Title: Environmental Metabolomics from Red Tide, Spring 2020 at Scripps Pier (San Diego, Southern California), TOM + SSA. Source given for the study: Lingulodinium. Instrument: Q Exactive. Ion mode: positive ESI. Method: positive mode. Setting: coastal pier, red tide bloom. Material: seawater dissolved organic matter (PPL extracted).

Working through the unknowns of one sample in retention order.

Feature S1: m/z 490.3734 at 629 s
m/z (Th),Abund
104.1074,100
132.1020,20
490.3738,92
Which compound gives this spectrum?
Likely LDGCC 16:0, CCCCCCCCCCCCCCCC(=O)OCC(O)COC(OCC[N+](C)(C)C)C(=O)[O-] or a close isomer (C26H51NO7, [M+H]+).
Peak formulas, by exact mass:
- 490.3738 precursor
- 132.1020 C6H14NO2+
- 104.1074 C5H14NO+
Candidates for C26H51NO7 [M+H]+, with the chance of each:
- 84% LDGCC 16:0, CCCCCCCCCCCCCCCC(=O)OCC(O)COC(OCC[N+](C)(C)C)C(=O)[O-]
- 16% none of these

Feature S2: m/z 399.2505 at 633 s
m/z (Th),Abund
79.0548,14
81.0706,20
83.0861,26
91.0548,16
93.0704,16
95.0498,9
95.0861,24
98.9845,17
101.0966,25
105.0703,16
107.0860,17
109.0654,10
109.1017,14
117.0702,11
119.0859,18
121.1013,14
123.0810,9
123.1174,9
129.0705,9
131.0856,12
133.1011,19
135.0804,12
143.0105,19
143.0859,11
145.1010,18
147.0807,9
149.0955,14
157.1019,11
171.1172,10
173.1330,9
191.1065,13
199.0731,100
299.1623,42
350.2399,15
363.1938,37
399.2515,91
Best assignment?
Best ion formula, uncertain: C23H36NaO4+.
Peak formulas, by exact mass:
- 399.2515 precursor
- 299.1623 C17H24NaO3+
- 199.0731 C11H12NaO2+
- 191.1065 C12H15O2+
- 173.1330 C13H17+
- 171.1172 C13H15+
- 157.1019 C12H13+
- 149.0955 C10H13O+
- 147.0807 C10H11O+
- 145.1010 C11H13+
- 143.0859 C11H11+
- 143.0105 C7H4NaO2+
- 135.0804 C9H11O+
- 133.1011 C10H13+
- 131.0856 C10H11+
- 129.0705 C10H9+
- 123.1174 C9H15+
- 123.0810 C8H11O+
- 121.1013 C9H13+
- 119.0859 C9H11+
- 117.0702 C9H9+
- 109.1017 C8H13+
- 109.0654 C7H9O+
- 107.0860 C8H11+
- 105.0703 C8H9+
- 101.0966 C6H13O+
- 95.0861 C7H11+
- 95.0498 C6H7O+
- 93.0704 C7H9+
- 91.0548 C7H7+
- 83.0861 C6H11+
- 81.0706 C6H9+
- 79.0548 C6H7+

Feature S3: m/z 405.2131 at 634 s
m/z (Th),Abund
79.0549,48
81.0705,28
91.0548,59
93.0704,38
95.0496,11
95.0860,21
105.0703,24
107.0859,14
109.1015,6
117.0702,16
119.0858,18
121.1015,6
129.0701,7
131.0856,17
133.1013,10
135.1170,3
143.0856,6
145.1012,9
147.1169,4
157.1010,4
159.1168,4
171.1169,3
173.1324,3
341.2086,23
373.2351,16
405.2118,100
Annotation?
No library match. Tentative formulas, best first: C20H29N4O5+ (95% of fragment height); C26H27F2N2+ (91% of fragment height); C19H33O9+ (89% of fragment height). By mass alone: 171.1169 C13H15+, 159.1168 C12H15+, 157.1010 C12H13+, 147.1169 C11H15+, 145.1012 C11H13+, 143.0856 C11H11+, 135.1170 C10H15+, 133.1013 C10H13+, 131.0856 C10H11+, 129.0701 C10H9+, 121.1015 C9H13+, 119.0858 C9H11+, 117.0702 C9H9+, 109.1015 C8H13+, 107.0859 C8H11+, 105.0703 C8H9+, 95.0860 C7H11+, 95.0496 C6H7O+, 93.0704 C7H9+, 91.0548 C7H7+, 81.0705 C6H9+, 79.0549 C6H7+.

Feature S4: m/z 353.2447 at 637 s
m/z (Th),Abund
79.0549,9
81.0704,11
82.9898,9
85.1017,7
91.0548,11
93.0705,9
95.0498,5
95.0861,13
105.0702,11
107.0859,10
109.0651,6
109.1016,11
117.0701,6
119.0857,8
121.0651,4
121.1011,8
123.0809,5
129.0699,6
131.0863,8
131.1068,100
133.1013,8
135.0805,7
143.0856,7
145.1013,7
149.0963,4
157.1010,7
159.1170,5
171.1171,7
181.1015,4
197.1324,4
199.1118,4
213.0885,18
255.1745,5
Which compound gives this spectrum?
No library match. Tentative formulas, best first: C17H38O5P+ (100% of fragment height). By mass alone: 171.1171 C13H15+, 157.1010 C12H13+, 145.1013 C11H13+, 143.0856 C11H11+, 135.0805 C9H11O+, 133.1013 C10H13+, 131.1068 C7H15O2+, 131.0863 C10H11+, 129.0699 C10H9+, 121.1011 C9H13+, 119.0857 C9H11+, 117.0701 C9H9+, 109.1016 C8H13+, 109.0651 C7H9O+, 107.0859 C8H11+, 105.0702 C8H9+, 95.0861 C7H11+, 93.0705 C7H9+, 91.0548 C7H7+, 85.1017 C6H13+, 81.0704 C6H9+, 79.0549 C6H7+.

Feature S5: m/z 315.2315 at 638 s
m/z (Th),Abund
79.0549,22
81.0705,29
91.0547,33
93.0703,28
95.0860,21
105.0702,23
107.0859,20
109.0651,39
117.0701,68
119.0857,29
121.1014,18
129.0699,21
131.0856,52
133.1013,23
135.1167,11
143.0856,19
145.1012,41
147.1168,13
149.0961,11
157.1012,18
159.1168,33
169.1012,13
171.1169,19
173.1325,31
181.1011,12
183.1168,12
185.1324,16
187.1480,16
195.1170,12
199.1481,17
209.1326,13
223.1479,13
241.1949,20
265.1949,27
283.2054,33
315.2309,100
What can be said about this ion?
A weak lead: FA 20:5;O methyl ester, C21H32O3, [M+H-H2O]+.
Peak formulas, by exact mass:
- 315.2309 precursor
- 283.2054 C20H27O+ (loss of CH4O)
- 265.1949 C20H25+ (loss of CH6O2)
- 241.1949 C18H25+ (loss of C3H6O2)
- 199.1481 C15H19+
- 187.1480 C14H19+
- 185.1324 C14H17+
- 183.1168 C14H15+
- 173.1325 C13H17+
- 171.1169 C13H15+
- 169.1012 C13H13+
- 159.1168 C12H15+
- 157.1012 C12H13+
- 149.0961 C10H13O+
- 147.1168 C11H15+
- 145.1012 C11H13+
- 143.0856 C11H11+
- 135.1167 C10H15+
- 133.1013 C10H13+
- 131.0856 C10H11+
- 129.0699 C10H9+
- 121.1014 C9H13+
- 119.0857 C9H11+
- 117.0701 C9H9+
- 109.0651 C7H9O+
- 107.0859 C8H11+
- 105.0702 C8H9+
- 95.0860 C7H11+
- 93.0703 C7H9+
- 91.0547 C7H7+
- 81.0705 C6H9+
- 79.0549 C6H7+

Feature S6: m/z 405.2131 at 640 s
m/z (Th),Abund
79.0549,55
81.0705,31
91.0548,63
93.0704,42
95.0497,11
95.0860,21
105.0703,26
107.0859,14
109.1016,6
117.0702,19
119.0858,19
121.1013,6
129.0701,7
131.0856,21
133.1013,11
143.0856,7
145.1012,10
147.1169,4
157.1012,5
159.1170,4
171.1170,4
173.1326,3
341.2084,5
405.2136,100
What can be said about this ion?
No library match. Tentative formulas, best first: C20H29N4O5+ (100% of fragment height); C19H33O9+ (97% of fragment height). By mass alone: 171.1170 C13H15+, 159.1170 C12H15+, 157.1012 C12H13+, 147.1169 C11H15+, 145.1012 C11H13+, 143.0856 C11H11+, 133.1013 C10H13+, 131.0856 C10H11+, 129.0701 C10H9+, 121.1013 C9H13+, 119.0858 C9H11+, 117.0702 C9H9+, 109.1016 C8H13+, 107.0859 C8H11+, 105.0703 C8H9+, 95.0860 C7H11+, 95.0497 C6H7O+, 93.0704 C7H9+, 91.0548 C7H7+, 81.0705 C6H9+, 79.0549 C6H7+.

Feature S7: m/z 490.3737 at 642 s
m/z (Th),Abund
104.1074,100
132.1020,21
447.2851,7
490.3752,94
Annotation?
Likely LDGCC 16:0, CCCCCCCCCCCCCCCC(=O)OCC(O)COC(OCC[N+](C)(C)C)C(=O)[O-] or a close isomer (C26H51NO7, [M+H]+).
Peak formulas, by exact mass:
- 490.3752 precursor
- 132.1020 C6H14NO2+
- 104.1074 C5H14NO+
Candidates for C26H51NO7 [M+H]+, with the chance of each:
- 81% LDGCC 16:0, CCCCCCCCCCCCCCCC(=O)OCC(O)COC(OCC[N+](C)(C)C)C(=O)[O-]
- 19% none of these

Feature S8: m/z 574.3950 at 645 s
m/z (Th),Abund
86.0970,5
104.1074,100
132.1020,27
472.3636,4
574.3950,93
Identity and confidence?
Best ion formula, uncertain: C30H56NO9+. This scan alone may not settle the call.
Peak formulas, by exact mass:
- 574.3950 precursor
- 472.3636 C26H50NO6+

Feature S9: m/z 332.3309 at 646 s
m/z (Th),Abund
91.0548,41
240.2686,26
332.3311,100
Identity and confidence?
[M]+ of C23H42N; a weak lead is Benzyl-dimethyl-tetradecylammonium, CCCCCCCCCCCCCC[N+](C)(C)Cc1ccccc1 or something close to it.
Peak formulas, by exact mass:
- 332.3311 precursor
- 240.2686 C16H34N+ (loss of C7H8)
- 91.0548 C7H7+
Candidates, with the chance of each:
- 60% Benzyl-dimethyl-tetradecylammonium, CCCCCCCCCCCCCC[N+](C)(C)Cc1ccccc1 as [M]+
- 4% Piptamine(antibiotic), CCCCCCCCCCCCCCCN(C)Cc1ccccc1 as [M+H]+
- 36% none of these

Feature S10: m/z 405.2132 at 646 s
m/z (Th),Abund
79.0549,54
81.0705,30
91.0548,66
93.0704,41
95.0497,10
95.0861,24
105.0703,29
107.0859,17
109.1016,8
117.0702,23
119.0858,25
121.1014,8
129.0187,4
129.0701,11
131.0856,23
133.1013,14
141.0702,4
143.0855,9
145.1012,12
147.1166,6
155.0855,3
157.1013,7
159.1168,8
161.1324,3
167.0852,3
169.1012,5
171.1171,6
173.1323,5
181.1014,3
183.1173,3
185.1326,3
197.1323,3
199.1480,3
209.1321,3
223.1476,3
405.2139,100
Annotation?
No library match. Tentative formulas, best first: C20H29N4O5+ (100% of fragment height). By mass alone: 173.1323 C13H17+, 171.1171 C13H15+, 169.1012 C13H13+, 161.1324 C12H17+, 159.1168 C12H15+, 157.1013 C12H13+, 155.0855 C12H11+, 147.1166 C11H15+, 145.1012 C11H13+, 143.0855 C11H11+, 141.0702 C11H9+, 133.1013 C10H13+, 131.0856 C10H11+, 129.0701 C10H9+, 129.0187 C5H5O4+, 121.1014 C9H13+, 119.0858 C9H11+, 117.0702 C9H9+, 109.1016 C8H13+, 107.0859 C8H11+, 105.0703 C8H9+, 95.0861 C7H11+, 95.0497 C6H7O+, 93.0704 C7H9+, 91.0548 C7H7+, 81.0705 C6H9+, 79.0549 C6H7+.

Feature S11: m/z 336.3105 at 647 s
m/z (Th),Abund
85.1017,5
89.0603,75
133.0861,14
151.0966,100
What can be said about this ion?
Likely Triethylene Glycol Monododecyl Ether, CCCCCCCCCCCCOCCOCCOCCO or a close isomer (C18H38O4, [M+NH4]+).
Peak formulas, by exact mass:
- 151.0966 C6H15O4+
- 85.1017 C6H13+
Candidates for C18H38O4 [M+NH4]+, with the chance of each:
- 71% Triethylene Glycol Monododecyl Ether, CCCCCCCCCCCCOCCOCCOCCO
- 6% 2-[2-[2-(10-methylundecoxy)ethoxy]ethoxy]ethanol, CC(C)CCCCCCCCCOCCOCCOCCO
- 5% 2-[2-[2-(3-methylundecoxy)ethoxy]ethoxy]ethanol, CCCCCCCCC(C)CCOCCOCCOCCO
- 4% 2-[2-[2-(9-methylundecoxy)ethoxy]ethoxy]ethanol, CCC(C)CCCCCCCCOCCOCCOCCO
- 3% 2-[2-[2-(5-methylundecoxy)ethoxy]ethoxy]ethanol, CCCCCCC(C)CCCCOCCOCCOCCO
- 11% none of these

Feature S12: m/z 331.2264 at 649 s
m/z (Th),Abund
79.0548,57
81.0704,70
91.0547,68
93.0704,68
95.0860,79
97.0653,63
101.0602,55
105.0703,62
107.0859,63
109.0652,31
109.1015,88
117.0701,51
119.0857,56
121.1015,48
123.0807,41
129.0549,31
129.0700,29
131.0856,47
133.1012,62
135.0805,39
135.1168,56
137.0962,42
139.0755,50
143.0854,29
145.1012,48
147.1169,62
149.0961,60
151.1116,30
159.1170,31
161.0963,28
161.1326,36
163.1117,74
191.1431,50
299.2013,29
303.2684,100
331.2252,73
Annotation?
Composition C21H31O3+; not identified further.
Peak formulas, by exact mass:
- 331.2252 precursor
- 299.2013 C20H27O2+ (loss of CH4O)
- 191.1431 C13H19O+
- 163.1117 C11H15O+
- 161.1326 C12H17+
- 161.0963 C11H13O+
- 159.1170 C12H15+
- 151.1116 C10H15O+
- 149.0961 C10H13O+
- 147.1169 C11H15+
- 145.1012 C11H13+
- 143.0854 C11H11+
- 139.0755 C8H11O2+
- 137.0962 C9H13O+
- 135.1168 C10H15+
- 135.0805 C9H11O+
- 133.1012 C10H13+
- 131.0856 C10H11+
- 129.0700 C10H9+
- 129.0549 C6H9O3+
- 123.0807 C8H11O+
- 121.1015 C9H13+
- 119.0857 C9H11+
- 117.0701 C9H9+
- 109.1015 C8H13+
- 109.0652 C7H9O+
- 107.0859 C8H11+
- 105.0703 C8H9+
- 101.0602 C5H9O2+
- 97.0653 C6H9O+
- 95.0860 C7H11+
- 93.0704 C7H9+
- 91.0547 C7H7+
- 81.0704 C6H9+
- 79.0548 C6H7+

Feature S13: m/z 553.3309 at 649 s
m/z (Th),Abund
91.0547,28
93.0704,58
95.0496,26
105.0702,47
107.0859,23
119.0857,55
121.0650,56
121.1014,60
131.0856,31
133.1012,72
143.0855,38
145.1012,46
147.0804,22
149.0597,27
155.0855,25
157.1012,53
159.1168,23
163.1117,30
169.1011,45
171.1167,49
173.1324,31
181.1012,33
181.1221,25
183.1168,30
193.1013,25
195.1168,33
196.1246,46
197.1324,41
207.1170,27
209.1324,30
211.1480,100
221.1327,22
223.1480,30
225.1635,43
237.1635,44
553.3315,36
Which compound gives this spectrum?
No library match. Tentative formulas, best first: C37H45O4+ (100% of fragment height). If right, neutral C37H44O4, [M+H]+. If C37H45O4+: main product ions: 237.1635 C18H21+, 225.1635 C17H21+, 223.1480 C17H19+, 221.1327 C17H17+, 211.1480 C16H19+, 209.1324 C16H17+, 207.1170 C16H15+, 197.1324 C15H17+, 195.1168 C15H15+, 193.1013 C15H13+, 183.1168 C14H15+, 181.1221 C11H17O2+, 181.1012 C14H13+, 173.1324 C13H17+, 171.1167 C13H15+, 169.1011 C13H13+, 163.1117 C11H15O+, 159.1168 C12H15+, 157.1012 C12H13+, 155.0855 C12H11+, 149.0597 C9H9O2+, 147.0804 C10H11O+, 145.1012 C11H13+, 143.0855 C11H11+, 133.1012 C10H13+, 131.0856 C10H11+, 121.1014 C9H13+, 121.0650 C8H9O+, 119.0857 C9H11+, 107.0859 C8H11+, 105.0702 C8H9+, 95.0496 C6H7O+, 93.0704 C7H9+, 91.0547 C7H7+.

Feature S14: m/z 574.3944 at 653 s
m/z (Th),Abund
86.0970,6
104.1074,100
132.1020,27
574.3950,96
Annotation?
Composition C30H56NO9+; not identified further. This scan alone may not settle the call.

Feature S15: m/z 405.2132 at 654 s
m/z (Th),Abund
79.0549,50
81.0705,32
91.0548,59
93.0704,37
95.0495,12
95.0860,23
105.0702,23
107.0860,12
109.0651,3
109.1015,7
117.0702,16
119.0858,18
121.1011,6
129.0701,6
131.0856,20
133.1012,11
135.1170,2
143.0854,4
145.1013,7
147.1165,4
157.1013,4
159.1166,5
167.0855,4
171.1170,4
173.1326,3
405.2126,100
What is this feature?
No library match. Tentative formulas, best first: C20H29N4O5+ (100% of fragment height). By mass alone: 173.1326 C13H17+, 171.1170 C13H15+, 159.1166 C12H15+, 157.1013 C12H13+, 147.1165 C11H15+, 145.1013 C11H13+, 143.0854 C11H11+, 133.1012 C10H13+, 131.0856 C10H11+, 129.0701 C10H9+, 121.1011 C9H13+, 119.0858 C9H11+, 117.0702 C9H9+, 109.1015 C8H13+, 107.0860 C8H11+, 105.0702 C8H9+, 95.0860 C7H11+, 95.0495 C6H7O+, 93.0704 C7H9+, 91.0548 C7H7+, 81.0705 C6H9+, 79.0549 C6H7+.

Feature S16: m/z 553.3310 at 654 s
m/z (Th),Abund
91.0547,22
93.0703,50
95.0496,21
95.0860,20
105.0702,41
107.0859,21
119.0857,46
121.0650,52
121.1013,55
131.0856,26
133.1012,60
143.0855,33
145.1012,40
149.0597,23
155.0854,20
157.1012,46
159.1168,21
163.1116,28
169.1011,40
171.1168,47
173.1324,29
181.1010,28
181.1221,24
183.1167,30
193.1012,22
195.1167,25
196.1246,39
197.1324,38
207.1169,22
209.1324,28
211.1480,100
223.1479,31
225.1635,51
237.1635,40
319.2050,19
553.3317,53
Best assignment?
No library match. Tentative formulas, best first: C37H45O4+ (100% of fragment height). If right, neutral C37H44O4, [M+H]+. If C37H45O4+: fragments: 319.2050 C23H27O+, 237.1635 C18H21+, 225.1635 C17H21+, 223.1479 C17H19+, 211.1480 C16H19+, 209.1324 C16H17+, 207.1169 C16H15+, 197.1324 C15H17+, 195.1167 C15H15+, 193.1012 C15H13+, 183.1167 C14H15+, 181.1221 C11H17O2+, 181.1010 C14H13+, 173.1324 C13H17+, 171.1168 C13H15+, 169.1011 C13H13+, 163.1116 C11H15O+, 159.1168 C12H15+, 157.1012 C12H13+, 155.0854 C12H11+, 149.0597 C9H9O2+, 145.1012 C11H13+, 143.0855 C11H11+, 133.1012 C10H13+, 131.0856 C10H11+, 121.1013 C9H13+, 121.0650 C8H9O+, 119.0857 C9H11+, 107.0859 C8H11+, 105.0702 C8H9+, 95.0860 C7H11+, 95.0496 C6H7O+, 93.0703 C7H9+, 91.0547 C7H7+.
